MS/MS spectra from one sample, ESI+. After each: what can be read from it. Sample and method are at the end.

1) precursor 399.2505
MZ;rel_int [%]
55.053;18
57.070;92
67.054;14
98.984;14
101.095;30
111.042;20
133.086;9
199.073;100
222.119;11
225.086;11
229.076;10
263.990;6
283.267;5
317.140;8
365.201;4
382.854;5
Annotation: Likely Tri(butoxyethyl)phosphate, CCCCOCCOP(=O)(OCCOCCCC)OCCOCCCC (C18H39O7P, [M+H]+). A better scan would help confirm this. (p = 0.81). Retention 9.8 min.
Candidates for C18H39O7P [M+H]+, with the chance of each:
- Tri(butoxyethyl)phosphate, CCCCOCCOP(=O)(OCCOCCCC)OCCOCCCC: 0.81
- other: 0.19
Fragment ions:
- m/z 55.053 C4H7+
- m/z 57.070 C4H9+ (*CCCC)
- m/z 67.054 C5H7+
- m/z 98.984 H4O4P+
- m/z 133.086 C6H13O3+
- m/z 199.073 C6H16O5P+

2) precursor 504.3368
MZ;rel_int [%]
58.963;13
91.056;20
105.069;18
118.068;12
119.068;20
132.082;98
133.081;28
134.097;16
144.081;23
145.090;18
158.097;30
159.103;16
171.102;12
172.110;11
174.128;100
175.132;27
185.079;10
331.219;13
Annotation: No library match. Formula: undetermined. By mass alone: 174.128 C12H16N+, 171.102 C9H15O3+, 158.097 C11H12N+, 144.081 C10H10N+, 134.097 C9H12N+, 132.082 C9H10N+. Retention 7.2 min.

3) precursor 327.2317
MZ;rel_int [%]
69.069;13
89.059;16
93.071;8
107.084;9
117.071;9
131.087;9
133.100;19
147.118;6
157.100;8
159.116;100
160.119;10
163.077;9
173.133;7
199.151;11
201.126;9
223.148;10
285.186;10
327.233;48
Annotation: Tentative composition C22H31O2+. (p = 0.89). Retention 8.2 min.
Fragment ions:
- m/z 69.069 C5H9+
- m/z 93.071 C7H9+
- m/z 147.118 C11H15+ loss of C11H16O2
- m/z 159.116 C12H15+ loss of C10H16O2
- m/z 163.077 C10H11O2+ loss of C12H20
- m/z 173.133 C13H17+ loss of C9H14O2
- m/z 223.148 C17H19+ loss of C5H12O2
- m/z 285.186 C19H25O2+ loss of C3H6
- m/z 327.233 C22H31O2+ (precursor)

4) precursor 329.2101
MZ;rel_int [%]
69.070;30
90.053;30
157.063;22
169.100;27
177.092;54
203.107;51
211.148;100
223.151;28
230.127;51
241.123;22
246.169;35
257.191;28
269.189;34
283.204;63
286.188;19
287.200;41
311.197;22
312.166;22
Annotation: The ion is C21H29O3+. Retention 6.9 min.

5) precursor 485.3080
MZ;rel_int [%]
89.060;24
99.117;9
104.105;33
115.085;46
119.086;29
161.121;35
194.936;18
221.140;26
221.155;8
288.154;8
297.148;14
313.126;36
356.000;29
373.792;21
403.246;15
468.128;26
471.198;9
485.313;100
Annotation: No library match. Formula: undetermined. By mass alone: 119.086 C9H11+, 99.117 C7H15+, 89.060 C4H9O2+. Possible markers: 89.060 (polyethylene glycol unit). Retention 7.6 min.

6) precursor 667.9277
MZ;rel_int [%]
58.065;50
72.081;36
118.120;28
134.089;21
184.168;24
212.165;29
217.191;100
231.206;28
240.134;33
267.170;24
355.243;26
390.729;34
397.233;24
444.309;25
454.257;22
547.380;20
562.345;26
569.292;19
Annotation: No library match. Formula: undetermined. By mass alone: 72.081 C4H10N+, 58.065 C3H8N+. Retention 9.5 min.

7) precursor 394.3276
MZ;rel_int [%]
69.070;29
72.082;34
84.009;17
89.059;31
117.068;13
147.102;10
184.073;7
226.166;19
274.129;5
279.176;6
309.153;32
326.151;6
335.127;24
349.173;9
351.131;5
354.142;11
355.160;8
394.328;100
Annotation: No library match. Formula: undetermined. By mass alone: 147.102 C7H15O3+, 69.070 C5H9+. Retention 9.7 min.

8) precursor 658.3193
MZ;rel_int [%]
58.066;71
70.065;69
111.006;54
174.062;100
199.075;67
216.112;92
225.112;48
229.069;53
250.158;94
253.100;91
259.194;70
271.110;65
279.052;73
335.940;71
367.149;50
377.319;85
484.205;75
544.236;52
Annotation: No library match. Formula: undetermined. By mass alone: 70.065 C4H8N+, 58.066 C3H8N+. Possible markers: 70.065 (proline immonium). Retention 9.8 min.

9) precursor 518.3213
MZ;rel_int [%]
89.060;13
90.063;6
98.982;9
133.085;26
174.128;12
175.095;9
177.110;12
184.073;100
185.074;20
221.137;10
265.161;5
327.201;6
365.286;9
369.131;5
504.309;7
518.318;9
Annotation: C26H49NO7P+; most likely C26H48NO7P as [M+H]+. No structure assigned. Class: Glycerophospholipids. A better scan would help confirm this. (p = 0.72). Retention 7.9 min.
Fragment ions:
- m/z 174.128 C12H16N+
- m/z 184.073 C5H15NO4P+
- m/z 504.309 C25H47NO7P+ loss of CH2

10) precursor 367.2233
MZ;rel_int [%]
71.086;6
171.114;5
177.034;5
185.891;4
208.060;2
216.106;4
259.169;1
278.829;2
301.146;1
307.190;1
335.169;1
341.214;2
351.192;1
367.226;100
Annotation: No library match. Formula: undetermined. By mass alone: 171.114 C8H15N2O2+, 71.086 C5H11+. Retention 7.8 min.

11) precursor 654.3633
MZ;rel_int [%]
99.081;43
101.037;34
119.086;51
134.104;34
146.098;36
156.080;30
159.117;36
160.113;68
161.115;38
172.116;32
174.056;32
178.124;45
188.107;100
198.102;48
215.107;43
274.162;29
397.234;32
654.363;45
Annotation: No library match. Formula: undetermined. By mass alone: 160.113 C11H14N+, 159.117 C12H15+, 119.086 C9H11+, 99.081 C6H11O+. Retention 7.4 min.

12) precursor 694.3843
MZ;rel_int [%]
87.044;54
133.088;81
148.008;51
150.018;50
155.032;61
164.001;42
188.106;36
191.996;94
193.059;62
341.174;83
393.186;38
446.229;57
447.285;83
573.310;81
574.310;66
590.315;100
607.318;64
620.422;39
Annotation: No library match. Formula: undetermined. By mass alone: 87.044 C4H7O2+. Retention 7.0 min.

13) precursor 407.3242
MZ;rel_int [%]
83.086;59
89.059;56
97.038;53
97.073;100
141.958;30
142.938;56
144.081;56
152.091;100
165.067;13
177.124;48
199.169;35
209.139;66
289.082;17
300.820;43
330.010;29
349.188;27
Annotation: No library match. Formula: undetermined. By mass alone: 144.081 C10H10N+, 83.086 C6H11+. Retention 8.5 min.

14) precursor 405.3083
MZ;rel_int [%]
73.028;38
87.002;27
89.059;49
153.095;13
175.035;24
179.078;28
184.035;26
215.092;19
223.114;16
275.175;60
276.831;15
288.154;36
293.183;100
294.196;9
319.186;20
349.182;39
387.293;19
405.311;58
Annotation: Tentative composition C22H42N2NaO3+. Another ion of the same compound would help confirm this. (p = 0.69). Retention 7.7 min.
Fragment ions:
- m/z 73.028 C3H5O2+
- m/z 275.175 C14H24N2NaO2+ loss of C8H18O
- m/z 293.183 C14H26N2NaO3+ loss of C8H16
- m/z 405.311 C22H42N2NaO3+ (precursor)

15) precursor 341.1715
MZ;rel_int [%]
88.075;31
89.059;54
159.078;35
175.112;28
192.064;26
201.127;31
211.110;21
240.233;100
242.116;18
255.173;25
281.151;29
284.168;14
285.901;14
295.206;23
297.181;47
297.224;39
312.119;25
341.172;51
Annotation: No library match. Formula: undetermined. Losses from the precursor: C2H4O2 to 281.151, C3H2O3 to 255.173. By mass alone: 89.059 C4H9O2+. Possible markers: 89.059 (polyethylene glycol unit). Retention 7.0 min.

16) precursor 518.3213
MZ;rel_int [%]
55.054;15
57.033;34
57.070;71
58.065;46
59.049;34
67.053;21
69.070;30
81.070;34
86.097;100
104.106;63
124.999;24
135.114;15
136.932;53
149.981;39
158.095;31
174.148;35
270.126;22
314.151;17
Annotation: A weak lead: LPC 16:0, C24H50NO7P, [M+Na]+. A better scan would help confirm this. (p = 0.57). Retention 9.2 min.
Fragment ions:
- m/z 55.054 C4H7+
- m/z 57.033 C3H5O+
- m/z 57.070 C4H9+
- m/z 58.065 C3H8N+
- m/z 59.049 C3H7O+
- m/z 69.070 C5H9+
- m/z 81.070 C6H9+
- m/z 86.097 C5H12N+
- m/z 104.106 C5H14NO+

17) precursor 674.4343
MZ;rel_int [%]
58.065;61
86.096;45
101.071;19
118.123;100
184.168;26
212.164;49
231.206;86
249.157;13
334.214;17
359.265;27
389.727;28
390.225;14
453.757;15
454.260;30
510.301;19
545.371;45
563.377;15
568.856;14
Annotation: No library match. Formula: undetermined. By mass alone: 118.123 C6H16NO+, 101.071 C4H9N2O+, 86.096 C5H12N+, 58.065 C3H8N+. Possible markers: 86.096 (leucine or isoleucine immonium). Retention 9.8 min.

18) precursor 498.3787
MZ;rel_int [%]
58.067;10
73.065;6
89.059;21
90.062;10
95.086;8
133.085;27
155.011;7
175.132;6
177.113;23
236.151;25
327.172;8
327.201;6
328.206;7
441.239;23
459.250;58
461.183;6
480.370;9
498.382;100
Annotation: Tentative composition C28H52NO6+. Retention 9.4 min.

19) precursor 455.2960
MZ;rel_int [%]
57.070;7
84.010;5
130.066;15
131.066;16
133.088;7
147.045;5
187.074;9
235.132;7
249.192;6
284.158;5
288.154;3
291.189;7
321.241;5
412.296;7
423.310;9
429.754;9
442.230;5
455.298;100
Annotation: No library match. Formula: undetermined. By mass alone: 130.066 C9H8N+, 57.070 C4H9+. Possible markers: 130.066 (indole methylene). Retention 7.9 min.

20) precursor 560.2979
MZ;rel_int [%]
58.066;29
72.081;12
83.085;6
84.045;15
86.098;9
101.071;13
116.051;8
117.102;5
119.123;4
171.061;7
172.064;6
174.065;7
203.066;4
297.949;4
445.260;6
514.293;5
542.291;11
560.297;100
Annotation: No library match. Formula: undetermined. Losses from the precursor: H2O to 542.291, CH2O2 to 514.293. By mass alone: 117.102 C5H13N2O+, 101.071 C4H9N2O+, 84.045 C4H6NO+, 83.085 C6H11+, 72.081 C4H10N+, 58.066 C3H8N+. Possible markers: 84.045 (glutamate or glutamine fragment). Retention 9.0 min.

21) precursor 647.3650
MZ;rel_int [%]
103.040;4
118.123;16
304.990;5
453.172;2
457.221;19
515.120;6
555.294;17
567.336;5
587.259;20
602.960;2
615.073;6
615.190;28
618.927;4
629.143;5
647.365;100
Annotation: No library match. Formula: undetermined. By mass alone: 118.123 C6H16NO+, 103.040 C4H7O3+. Retention 8.2 min.

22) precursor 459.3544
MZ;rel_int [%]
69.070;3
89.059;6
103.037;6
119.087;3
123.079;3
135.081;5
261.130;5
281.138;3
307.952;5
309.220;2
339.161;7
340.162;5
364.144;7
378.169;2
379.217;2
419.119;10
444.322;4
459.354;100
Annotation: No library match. Formula: undetermined. By mass alone: 135.081 C9H11O+, 69.070 C5H9+. Retention 9.4 min.

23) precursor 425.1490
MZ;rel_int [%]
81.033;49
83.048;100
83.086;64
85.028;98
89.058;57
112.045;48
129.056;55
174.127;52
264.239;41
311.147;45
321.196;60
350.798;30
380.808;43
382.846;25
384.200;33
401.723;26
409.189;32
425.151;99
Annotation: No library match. Formula: undetermined. By mass alone: 85.028 C4H5O2+, 83.086 C6H11+. Retention 7.5 min.

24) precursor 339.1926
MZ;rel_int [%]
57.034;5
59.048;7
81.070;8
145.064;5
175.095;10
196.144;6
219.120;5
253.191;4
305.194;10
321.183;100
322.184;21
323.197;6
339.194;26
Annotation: C20H28NaO3+; most likely C20H28O3 as [M+Na]+. No structure assigned. (p = 0.80). Retention 8.4 min.
Candidates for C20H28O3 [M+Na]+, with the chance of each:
- CC(C)c1ccc2c(c1)C(O)CC1C(C)(C(=O)O)CCCC21C: 0.06
- CC(C)(O)c1ccc2c(c1)CCC1C(C)(C(=O)O)CCCC21C: 0.04
- other: 0.90
Fragment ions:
- m/z 57.034 C3H5O+
- m/z 81.070 C6H9+
- m/z 321.183 C20H26NaO2+ loss of H2O
- m/z 339.194 C20H28NaO3+ (precursor)

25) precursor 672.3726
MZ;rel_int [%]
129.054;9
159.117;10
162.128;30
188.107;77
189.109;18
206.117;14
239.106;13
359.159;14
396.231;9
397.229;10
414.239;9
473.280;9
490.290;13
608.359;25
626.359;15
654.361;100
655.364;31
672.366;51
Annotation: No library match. Formula: undetermined. Losses from the precursor: CH2O2 + H2O to 608.359. By mass alone: 162.128 C11H16N+, 159.117 C12H15+. Retention 8.6 min.

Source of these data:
Species: Tolypocladium inflatum
Mass spectrometer: 6545 Q-TOF LC/MS
Preparation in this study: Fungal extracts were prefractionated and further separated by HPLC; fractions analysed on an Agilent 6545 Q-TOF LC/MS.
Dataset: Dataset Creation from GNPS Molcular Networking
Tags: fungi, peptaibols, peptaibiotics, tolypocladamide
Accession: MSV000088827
